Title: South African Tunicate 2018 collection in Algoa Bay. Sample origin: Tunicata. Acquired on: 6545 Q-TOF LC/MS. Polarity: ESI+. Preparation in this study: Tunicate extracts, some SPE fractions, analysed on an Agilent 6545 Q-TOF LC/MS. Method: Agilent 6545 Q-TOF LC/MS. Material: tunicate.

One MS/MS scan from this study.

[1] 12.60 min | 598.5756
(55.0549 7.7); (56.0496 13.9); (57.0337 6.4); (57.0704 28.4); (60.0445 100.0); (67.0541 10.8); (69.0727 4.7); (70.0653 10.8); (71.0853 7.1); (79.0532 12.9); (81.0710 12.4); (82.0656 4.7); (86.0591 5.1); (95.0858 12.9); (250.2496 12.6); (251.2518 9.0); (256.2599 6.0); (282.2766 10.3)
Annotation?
Ion C37H76NO4+, likely [M+H]+ of C37H75NO4; structure open.
Fragment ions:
- 55.0549 C4H7+
- 56.0496 C3H6N+
- 57.0337 C3H5O+
- 57.0704 C4H9+
- 60.0445 C2H6NO+
- 67.0541 C5H7+
- 70.0653 C4H8N+
- 71.0853 C5H11+
- 82.0656 C5H8N+
- 86.0591 C4H8NO+
- 95.0858 C7H11+
